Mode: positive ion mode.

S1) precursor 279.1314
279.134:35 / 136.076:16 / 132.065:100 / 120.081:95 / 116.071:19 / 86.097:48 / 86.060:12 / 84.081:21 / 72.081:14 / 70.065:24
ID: [M+H]+ of C14H18N2O4; a weak lead is NC(Cc1ccccc1)C(=O)N1CC(O)CC1C(=O)O or something close to it. Class: Carboxylic acids and derivatives. Retention time: 49 s.
Ranked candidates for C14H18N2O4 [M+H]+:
  NC(Cc1ccccc1)C(=O)N1CC(O)CC1C(=O)O (0.39)
  something else (0.61)
Fragment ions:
  70.065 C4H8N+
  72.081 C4H10N+
  84.081 C5H10N+
  86.060 C4H8NO+
  86.097 C5H12N+
  116.071 C5H10NO2+
  120.081 C8H10N+
  132.065 C5H10NO3+
  136.076 C8H10NO+
  279.134 precursor

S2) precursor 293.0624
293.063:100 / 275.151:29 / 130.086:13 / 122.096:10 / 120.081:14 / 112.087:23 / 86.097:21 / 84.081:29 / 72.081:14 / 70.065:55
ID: By mass alone: 86.097 C5H12N+, 84.081 C5H10N+, 72.081 C4H10N+, 70.065 C4H8N+. Commonly read as 86.097 (leucine or isoleucine immonium), 84.081 (lysine or pipecolate immonium), 70.065 (proline immonium), though other structures fit. Retention time: 50 s.

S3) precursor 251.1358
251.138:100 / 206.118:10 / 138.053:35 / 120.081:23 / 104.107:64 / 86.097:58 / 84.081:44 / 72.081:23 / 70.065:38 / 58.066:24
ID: Ion C11H20N2NaO3+, likely [M+Na]+ of C11H20N2O3; structure open. Retention time: 57 s.
Fragment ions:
  58.066 C3H8N+
  70.065 C4H8N+
  72.081 C4H10N+
  84.081 C5H10N+
  86.097 C5H12N+
  104.107 C5H14NO+
  120.081 C8H10N+
  138.053 C5H9NNaO2+
  251.138 precursor

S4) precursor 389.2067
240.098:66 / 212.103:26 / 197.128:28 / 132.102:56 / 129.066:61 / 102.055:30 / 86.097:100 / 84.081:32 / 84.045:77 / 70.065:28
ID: By mass alone: 102.055 C4H8NO2+, 86.097 C5H12N+, 84.081 C5H10N+, 84.045 C4H6NO+, 70.065 C4H8N+. Commonly read as 86.097 (leucine or isoleucine immonium), 84.081 (lysine or pipecolate immonium), 84.045 (glutamate or glutamine fragment), though other structures fit. Formula candidates: C21H29N2O5+ (score 0.33, explains 91%). Retention time: 55 s.

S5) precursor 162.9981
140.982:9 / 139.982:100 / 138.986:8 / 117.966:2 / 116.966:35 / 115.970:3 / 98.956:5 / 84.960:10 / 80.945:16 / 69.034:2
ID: Likely inorganic or metal-containing ion. Retention time: 59 s.

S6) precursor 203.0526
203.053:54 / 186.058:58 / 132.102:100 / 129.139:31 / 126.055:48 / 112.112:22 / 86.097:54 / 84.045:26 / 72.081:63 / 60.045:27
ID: Ion formula probably C4H7N6O4+. Possibly formed in the source. Much of the strong signal is not assigned to this ion. Retention time: 52 s.

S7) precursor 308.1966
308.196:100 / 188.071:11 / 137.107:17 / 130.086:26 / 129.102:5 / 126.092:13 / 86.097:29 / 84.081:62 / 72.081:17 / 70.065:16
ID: Ion formula probably C16H26N3O3+. A better scan would help confirm this. Retention time: 47 s.
Fragment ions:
  70.065 C4H8N+
  72.081 C4H10N+
  84.081 C5H10N+
  86.097 C5H12N+
  126.092 C7H12NO+
  129.102 C6H13N2O+
  130.086 C6H12NO2+
  137.107 C8H13N2+
  308.196 precursor

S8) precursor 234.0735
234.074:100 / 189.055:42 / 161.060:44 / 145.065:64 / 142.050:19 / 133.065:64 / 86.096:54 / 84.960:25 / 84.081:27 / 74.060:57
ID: Ion C10H13NNaO4+, likely [M+Na]+ of C10H13NO4; structure open. Another ion of the same compound would help confirm this. Retention time: 48 s.
Fragment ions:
  74.060 C3H8NO+
  84.081 C5H10N+
  133.065 C9H9O+
  142.050 C6H8NO3+ (loss of C4H5NaO)
  145.065 C10H9O+ (loss of H4NNaO3)
  161.060 C10H9O2+ (loss of H4NNaO2)
  234.074 precursor

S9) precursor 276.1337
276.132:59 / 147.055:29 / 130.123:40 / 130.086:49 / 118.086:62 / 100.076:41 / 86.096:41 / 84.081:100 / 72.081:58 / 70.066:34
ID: Ion formula probably C14H18N3O3+. Another ion of the same compound would help confirm this. Retention time: 52 s.
Fragment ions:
  70.066 C4H8N+
  72.081 C4H10N+
  84.081 C5H10N+
  86.096 C5H12N+
  100.076 C5H10NO+
  118.086 C5H12NO2+
  130.086 C6H12NO2+
  147.055 C8H7N2O+
  276.132 precursor

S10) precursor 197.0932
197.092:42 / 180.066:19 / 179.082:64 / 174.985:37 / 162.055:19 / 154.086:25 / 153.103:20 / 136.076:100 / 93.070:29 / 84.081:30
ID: Ion C9H13N2O3+, likely [M+H]+ of C9H12N2O3; structure open. Retention time: 56 s.
Fragment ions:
  84.081 C5H10N+
  93.070 C7H9+
  136.076 C8H10NO+ (loss of CH3NO2)
  153.103 C8H13N2O+ (loss of CO2)
  154.086 C8H12NO2+ (loss of HNCO)
  162.055 C9H8NO2+ (loss of H2O + NH3)
  179.082 C9H11N2O2+ (loss of H2O)
  180.066 C9H10NO3+ (loss of NH3)
  197.092 precursor

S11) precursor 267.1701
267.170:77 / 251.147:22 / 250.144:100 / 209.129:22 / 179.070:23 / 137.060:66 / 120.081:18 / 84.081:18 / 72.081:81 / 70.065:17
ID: [M+H]+ of C14H22N2O3; best candidate, uncertain: COc1cc(CCC(=O)NCCCCN)ccc1O. Retention time: 56 s.
Ranked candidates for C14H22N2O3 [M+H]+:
  COc1cc(CCC(=O)NCCCCN)ccc1O (0.59)
  COc1ccc(CCC(=O)NCCCCN)cc1O (in silico) (0.04)
  something else (0.37)
Fragment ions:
  70.065 C4H8N+
  72.081 C4H10N+
  84.081 C5H10N+
  120.081 C8H10N+
  137.060 C8H9O2+
  179.070 C10H11O3+ (loss of C4H12N2)
  209.129 C11H17N2O2+ (loss of C3H6O)
  250.144 C14H20NO3+ (loss of NH3)
  267.170 precursor

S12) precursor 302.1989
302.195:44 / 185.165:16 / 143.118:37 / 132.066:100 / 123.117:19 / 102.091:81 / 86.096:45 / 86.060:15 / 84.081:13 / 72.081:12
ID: By mass alone: 123.117 C9H15+, 86.096 C5H12N+, 86.060 C4H8NO+, 84.081 C5H10N+, 72.081 C4H10N+. Commonly read as 86.096 (leucine or isoleucine immonium), though other structures fit. Retention time: 48 s.

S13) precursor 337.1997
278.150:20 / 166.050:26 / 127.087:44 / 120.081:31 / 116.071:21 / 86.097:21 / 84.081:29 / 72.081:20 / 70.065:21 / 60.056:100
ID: By mass alone: 120.081 C8H10N+, 116.071 C5H10NO2+, 86.097 C5H12N+, 84.081 C5H10N+, 72.081 C4H10N+, 70.065 C4H8N+. Commonly read as 120.081 (phenylalanine immonium), 86.097 (leucine or isoleucine immonium), 84.081 (lysine or pipecolate immonium), though other structures fit. Retention time: 57 s.

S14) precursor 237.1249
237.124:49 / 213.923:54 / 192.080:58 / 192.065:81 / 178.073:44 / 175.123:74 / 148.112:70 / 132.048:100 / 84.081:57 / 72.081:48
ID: Ion formula probably C12H17N2O3+. A better scan would help confirm this. Retention time: 47 s.
Fragment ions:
  72.081 C4H10N+
  84.081 C5H10N+
  148.112 C10H14N+ (loss of C2H3NO3)
  175.123 C11H15N2+ (loss of CH2O3)
  192.065 C10H10NO3+ (loss of C2H7N)
  237.124 precursor

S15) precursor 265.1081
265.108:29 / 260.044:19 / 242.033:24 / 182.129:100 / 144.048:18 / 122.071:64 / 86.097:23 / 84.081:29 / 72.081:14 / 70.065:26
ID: By mass alone: 86.097 C5H12N+, 84.081 C5H10N+, 72.081 C4H10N+, 70.065 C4H8N+. Commonly read as 86.097 (leucine or isoleucine immonium), 84.081 (lysine or pipecolate immonium), 70.065 (proline immonium), though other structures fit. Retention time: 49 s.

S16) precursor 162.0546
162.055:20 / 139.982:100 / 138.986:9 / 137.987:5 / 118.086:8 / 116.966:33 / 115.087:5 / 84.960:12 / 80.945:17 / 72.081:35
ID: Ion formula C9H8NO2+; adduct and structure open. A better scan would help confirm this. Much of the strong signal is not assigned to this ion. Retention time: 45 s.

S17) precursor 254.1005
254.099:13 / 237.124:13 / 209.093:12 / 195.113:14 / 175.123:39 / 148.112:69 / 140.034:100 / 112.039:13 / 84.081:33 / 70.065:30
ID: Ion C12H16NO5+, likely [M+H]+ of C12H15NO5; structure open. Retention time: 44 s.
Fragment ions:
  70.065 C4H8N+
  84.081 C5H10N+
  112.039 C5H6NO2+
  140.034 C6H6NO3+
  148.112 C10H14N+

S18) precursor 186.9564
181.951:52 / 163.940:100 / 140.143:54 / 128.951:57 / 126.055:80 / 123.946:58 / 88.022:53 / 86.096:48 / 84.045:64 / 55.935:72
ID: Likely iron adduct ion: FeC4H5NO4+. Retention time: 52 s.

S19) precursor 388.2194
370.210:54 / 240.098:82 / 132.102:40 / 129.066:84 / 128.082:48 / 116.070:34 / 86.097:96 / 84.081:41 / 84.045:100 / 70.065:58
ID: [M+H]+ of C16H29N5O6; a weak lead is Gln-Gln-Leu, CC(C)CC(NC(=O)C(CCC(N)=O)NC(=O)C(N)CCC(N)=O)C(=O)O or something close to it. Retention time: 47 s.
Ranked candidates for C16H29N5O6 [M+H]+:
  Gln-Gln-Leu, CC(C)CC(NC(=O)C(CCC(N)=O)NC(=O)C(N)CCC(N)=O)C(=O)O (0.43)
  Gln-Gln-Ile, CCC(C)C(NC(=O)C(CCC(N)=O)NC(=O)C(N)CCC(N)=O)C(=O)O (0.10)
  something else (0.47)
Fragment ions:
  70.065 C4H8N+
  84.045 C4H6NO+
  84.081 C5H10N+
  86.097 C5H12N+
  116.070 C5H10NO2+
  128.082 C5H10N3O+
  129.066 C5H9N2O2+
  132.102 C6H14NO2+
  240.098 C10H14N3O4+
  370.210 C16H28N5O5+ (loss of H2O)

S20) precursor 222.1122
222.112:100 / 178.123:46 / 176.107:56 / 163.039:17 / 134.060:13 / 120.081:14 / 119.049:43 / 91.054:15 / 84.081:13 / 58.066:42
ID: Ion C12H16NO3+, likely [M+H]+ of C12H15NO3; structure open. Retention time: 44 s.
Fragment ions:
  58.066 C3H8N+
  84.081 C5H10N+
  91.054 C7H7+
  119.049 C8H7O+
  120.081 C8H10N+
  134.060 C8H8NO+ (loss of C4H8O2)
  163.039 C9H7O3+ (loss of C3H9N)
  176.107 C11H14NO+ (loss of CH2O2)
  178.123 C11H16NO+ (loss of CO2)
  222.112 precursor

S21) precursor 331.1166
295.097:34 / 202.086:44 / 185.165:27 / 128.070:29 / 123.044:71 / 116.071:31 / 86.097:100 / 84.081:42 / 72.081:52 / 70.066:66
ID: Precursor loses 2 H2O to 295.097. By mass alone: 116.071 C5H10NO2+, 86.097 C5H12N+, 84.081 C5H10N+, 72.081 C4H10N+, 70.066 C4H8N+. Commonly read as 86.097 (leucine or isoleucine immonium), 84.081 (lysine or pipecolate immonium), 70.066 (proline immonium), though other structures fit. Retention time: 57 s.

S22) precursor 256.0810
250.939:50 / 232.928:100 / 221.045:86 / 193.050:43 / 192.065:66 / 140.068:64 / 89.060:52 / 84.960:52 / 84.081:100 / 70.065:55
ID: Ion formula probably C11H14NO6+. Retention time: 59 s.
Fragment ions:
  89.060 C4H9O2+
  192.065 C10H10NO3+ (loss of CH2O2 + H2O)
  193.050 C10H9O4+ (loss of CH5NO2)
  221.045 C11H9O5+ (loss of H2O + NH3)

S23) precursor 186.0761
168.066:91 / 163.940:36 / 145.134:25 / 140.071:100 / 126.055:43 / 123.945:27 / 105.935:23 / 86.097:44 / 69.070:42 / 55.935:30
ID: Ion C8H12NO4+, likely [M+H]+ of C8H11NO4; structure open. Retention time: 46 s.
Fragment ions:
  69.070 C5H9+
  86.097 C5H12N+ (loss of C3O4)
  126.055 C6H8NO2+ (loss of C2H4O2)
  140.071 C7H10NO2+ (loss of CH2O2)
  168.066 C8H10NO3+ (loss of H2O)

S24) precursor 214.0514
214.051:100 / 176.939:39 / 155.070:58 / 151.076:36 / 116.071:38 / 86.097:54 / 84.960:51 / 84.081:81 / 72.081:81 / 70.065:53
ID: Ion C7H13NNaO3S+, likely [M+Na]+ of C7H13NO3S; structure open. Another ion of the same compound would help confirm this. Retention time: 45 s.
Fragment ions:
  70.065 C4H8N+
  72.081 C4H10N+
  84.081 C5H10N+
  86.097 C5H12N+
  116.071 C5H10NO2+ (loss of C2H3NaOS)
  214.051 precursor

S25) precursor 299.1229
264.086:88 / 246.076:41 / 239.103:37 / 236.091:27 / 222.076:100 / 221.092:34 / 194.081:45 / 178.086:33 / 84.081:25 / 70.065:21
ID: Ion formula probably C13H19N2O6+. Retention time: 56 s.
Ranked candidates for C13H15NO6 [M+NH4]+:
  O=C(O)CCc1cc(O)c2n(c1=O)C(C(=O)O)CCC2 (0.16)
  something else (0.84)
Fragment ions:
  70.065 C4H8N+
  84.081 C5H10N+
  178.086 C10H12NO2+
  194.081 C10H12NO3+
  221.092 C11H13N2O3+ (loss of C2H6O3)
  222.076 C11H12NO4+ (loss of C2H7NO2)
  236.091 C12H14NO4+ (loss of CH5NO2)
  239.103 C11H15N2O4+ (loss of C2H4O2)
  246.076 C13H12NO4+ (loss of 2 H2O + NH3)
  264.086 C13H14NO5+ (loss of H2O + NH3)

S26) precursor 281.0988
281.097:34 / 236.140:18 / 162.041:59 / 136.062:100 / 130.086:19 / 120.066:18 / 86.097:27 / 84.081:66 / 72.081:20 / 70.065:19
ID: [M+H]+ of C10H12N6O4, probably 3-hydroxy-2-(7H-purin-6-ylcarbamoylamino)butanoic acid, CC(O)C(NC(=O)Nc1ncnc2nc[nH]c12)C(=O)O. Retention time: 59 s.
Ranked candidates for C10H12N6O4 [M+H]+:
  3-hydroxy-2-(7H-purin-6-ylcarbamoylamino)butanoic acid, CC(O)C(NC(=O)Nc1ncnc2nc[nH]c12)C(=O)O (0.73)
  something else (0.27)
Fragment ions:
  70.065 C4H8N+
  72.081 C4H10N+
  84.081 C5H10N+
  120.066 C4H10NO3+
  162.041 C6H4N5O+
  281.097 precursor

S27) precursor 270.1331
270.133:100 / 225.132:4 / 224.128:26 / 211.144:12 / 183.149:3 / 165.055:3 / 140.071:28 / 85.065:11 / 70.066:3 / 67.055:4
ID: Precursor loses CH2O2 to 224.128, C8H13NO5 to 67.055. By mass alone: 70.066 C4H8N+, 67.055 C5H7+. Retention time: 54 s.

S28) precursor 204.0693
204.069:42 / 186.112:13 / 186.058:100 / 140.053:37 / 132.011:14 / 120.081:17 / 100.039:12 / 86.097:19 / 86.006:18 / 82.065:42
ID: Ion C8H14NO3S+, likely [M+H]+ of C8H13NO3S; structure open. Class: Carboxylic acids and derivatives. Retention time: 46 s.
Fragment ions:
  82.065 C5H8N+
  86.006 C3H4NS+
  86.097 C5H12N+
  100.039 C4H6NO2+
  120.081 C8H10N+ (loss of H4O3S)
  132.011 C4H6NO2S+ (loss of C4H8O)
  140.053 C7H10NS+ (loss of CH2O2 + H2O)
  186.058 C8H12NO2S+ (loss of H2O)
  204.069 precursor

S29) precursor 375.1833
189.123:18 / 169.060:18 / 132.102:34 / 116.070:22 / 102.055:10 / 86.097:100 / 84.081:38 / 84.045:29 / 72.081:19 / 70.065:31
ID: Ion C15H27N4O7+, likely [M+H]+ of C15H26N4O7; structure open. Retention time: 57 s.
Fragment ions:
  70.065 C4H8N+
  72.081 C4H10N+
  84.045 C4H6NO+
  84.081 C5H10N+
  86.097 C5H12N+
  102.055 C4H8NO2+
  116.070 C5H10NO2+
  132.102 C6H14NO2+
  169.060 C7H9N2O3+
  189.123 C8H17N2O3+

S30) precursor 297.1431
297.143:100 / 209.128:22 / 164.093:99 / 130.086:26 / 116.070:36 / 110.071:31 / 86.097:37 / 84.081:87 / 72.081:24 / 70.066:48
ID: Ion C14H21N2O5+, likely [M+H]+ of C14H20N2O5; structure open. Class: Carboxylic acids and derivatives. A better scan would help confirm this. Retention time: 58 s.
Ranked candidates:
  CC(=O)NC(CCCCn1cc(O)c(=O)cc1C)C(=O)O as [M+H]+ (in silico) (0.05)
  CC(=O)NC(CCCCn1ccc(=O)c(O)c1C)C(=O)O as [M+H]+ (in silico) (0.04)
  CC(=O)NC(CCCC[n+]1cc(O)cc(CO)c1)C(=O)O as [M]+ (0.04)
  something else (0.87)
Fragment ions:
  70.066 C4H8N+
  72.081 C4H10N+
  84.081 C5H10N+
  86.097 C5H12N+
  116.070 C5H10NO2+
  130.086 C6H12NO2+
  209.128 C11H17N2O2+ (loss of C3H4O3)
  297.143 precursor

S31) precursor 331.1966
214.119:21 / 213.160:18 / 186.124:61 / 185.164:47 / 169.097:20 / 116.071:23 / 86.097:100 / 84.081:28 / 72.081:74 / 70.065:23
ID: [M+H]+ of C14H26N4O5; a weak lead is Asn-Val-Val, CC(C)C(NC(=O)C(NC(=O)C(N)CC(N)=O)C(C)C)C(=O)O or something close to it. Retention time: 49 s.
Ranked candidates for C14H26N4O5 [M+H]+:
  Asn-Val-Val, CC(C)C(NC(=O)C(NC(=O)C(N)CC(N)=O)C(C)C)C(=O)O (0.37)
  something else (0.63)
Fragment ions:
  70.065 C4H8N+
  72.081 C4H10N+
  84.081 C5H10N+
  86.097 C5H12N+
  116.071 C5H10NO2+
  169.097 C8H13N2O2+
  185.164 C10H21N2O+
  186.124 C8H16N3O2+
  213.160 C11H21N2O2+
  214.119 C9H16N3O3+

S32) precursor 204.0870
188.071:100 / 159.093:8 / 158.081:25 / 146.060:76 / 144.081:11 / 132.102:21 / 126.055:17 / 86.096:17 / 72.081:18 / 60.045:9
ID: Ion formula probably C8H14NO5+. A better scan would help confirm this. Much of the strong signal is not assigned to this ion. Retention time: 53 s.

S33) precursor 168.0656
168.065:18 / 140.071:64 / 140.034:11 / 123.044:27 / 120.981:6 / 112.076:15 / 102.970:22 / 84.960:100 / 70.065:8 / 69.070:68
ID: Ion formula C8H10NO3+; adduct and structure open. Retention time: 47 s.
Fragment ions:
  69.070 C5H9+ (loss of C3HNO3)
  70.065 C4H8N+ (loss of C4H2O3)
  112.076 C6H10NO+ (loss of C2O2)
  123.044 C7H7O2+ (loss of CH3NO)
  140.034 C6H6NO3+ (loss of C2H4)
  140.071 C7H10NO2+ (loss of CO)
  168.065 precursor

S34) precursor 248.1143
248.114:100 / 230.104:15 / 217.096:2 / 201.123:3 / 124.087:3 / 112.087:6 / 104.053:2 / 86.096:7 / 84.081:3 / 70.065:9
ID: Ion formula probably C10H18NO6+. A better scan would help confirm this. Retention time: 52 s.
Ranked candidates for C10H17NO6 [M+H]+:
  O=C(O)C1CCCN1C1OCC(O)C(O)C1O (0.06)
  O=C(O)C1CCCN1C1OC(CO)C(O)C1O (in silico) (0.04)
  O=C(OC1C(CO)OC(O)C1O)C1CCCN1 (0.03)
  something else (0.87)
Fragment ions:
  70.065 C4H8N+
  84.081 C5H10N+
  86.096 C5H12N+
  230.104 C10H16NO5+ (loss of H2O)
  248.114 precursor

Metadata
Sample origin: Mus musculus
Instrument: Q Exactive
Preparation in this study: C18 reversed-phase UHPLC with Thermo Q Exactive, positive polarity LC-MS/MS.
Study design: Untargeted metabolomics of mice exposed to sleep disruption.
This injection: strain: C57BL/6N; method: C18 reversed-phase UHPLC, positive mode, Q Exactive; treatment: sleep disruption (group not specified)
Data set: ONR MouseStudy
